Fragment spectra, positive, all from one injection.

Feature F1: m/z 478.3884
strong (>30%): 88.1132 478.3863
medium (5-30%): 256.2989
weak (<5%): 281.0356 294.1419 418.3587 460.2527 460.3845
Peaks explained: 256.2989 C17H38N+, 88.1132 C5H14N+. Tentative composition C29H52NO4+. It comes off at 177 s.

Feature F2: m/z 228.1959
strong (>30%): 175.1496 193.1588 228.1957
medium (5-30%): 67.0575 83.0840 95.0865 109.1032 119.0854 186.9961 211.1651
Precursor loses H2O + NH3 to 193.1588. The ion is C13H26NO2+. This scan alone may not settle the call. It comes off at 181 s.

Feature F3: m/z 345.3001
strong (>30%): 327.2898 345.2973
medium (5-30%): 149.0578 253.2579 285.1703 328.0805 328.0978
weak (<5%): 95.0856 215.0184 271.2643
Precursor loses H2O to 327.2898. Fragment formulas: 327.2898 C20H39O3+, 271.2643 C17H35O2+, 95.0856 C7H11+. A weak lead: MG 17:0, C20H40O4, [M+H]+. It comes off at 197 s.

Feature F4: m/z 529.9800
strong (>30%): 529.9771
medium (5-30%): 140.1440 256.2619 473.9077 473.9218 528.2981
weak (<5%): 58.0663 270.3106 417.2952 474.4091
Fragments with one fitting formula: 140.1440 C9H18N+, 58.0663 C3H8N+. No confident formula. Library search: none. It comes off at 201 s.

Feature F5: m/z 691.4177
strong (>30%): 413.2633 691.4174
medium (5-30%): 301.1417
The ion is C40H60NaO8+. This scan alone may not settle the call. It comes off at 209 s.

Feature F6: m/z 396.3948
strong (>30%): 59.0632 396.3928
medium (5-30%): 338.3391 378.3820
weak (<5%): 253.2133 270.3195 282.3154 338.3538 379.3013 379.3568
The ion is C24H50N3O+. This ion alone may not settle the call. It comes off at 272 s.

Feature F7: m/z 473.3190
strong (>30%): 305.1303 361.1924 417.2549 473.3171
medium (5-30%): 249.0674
Fragments: 417.2549 C25H38O3P+, 361.1924 C21H30O3P+, 305.1303 C17H22O3P+. Tentative composition C29H46O3P+. It comes off at 274 s.
Candidates for C29H45O3P [M+H]+, with the chance of each: 0.30 CC(C)(C)c1ccc(OP(C)(=O)Oc2ccc(C(C)(C)C)cc2C(C)(C)C)c(C(C)(C)C)c1; 0.11 bis(2,4-ditert-butylphenyl) methyl phosphite, COP(Oc1ccc(C(C)(C)C)cc1C(C)(C)C)Oc1ccc(C(C)(C)C)cc1C(C)(C)C; 0.04 Cc1cc(C(C)(C)C)c(OP(O)Oc2ccc(C(C)(C)C)cc2C(C)(C)C)c(C(C)(C)C)c1; 0.03 Cc1cc(C(C)(C)C)cc(C(C)(C)C)c1OP(O)Oc1ccc(C(C)(C)C)cc1C(C)(C)C; 0.52 not listed

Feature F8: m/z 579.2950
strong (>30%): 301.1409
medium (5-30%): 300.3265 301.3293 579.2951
Tentative composition C32H44NaO8+. It comes off at 313 s.

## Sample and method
Species: Mus musculus
Treatment: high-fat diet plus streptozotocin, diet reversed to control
Time: 24 weeks of age
Strain: C57BL/6
Material: dorsal root ganglia
Title: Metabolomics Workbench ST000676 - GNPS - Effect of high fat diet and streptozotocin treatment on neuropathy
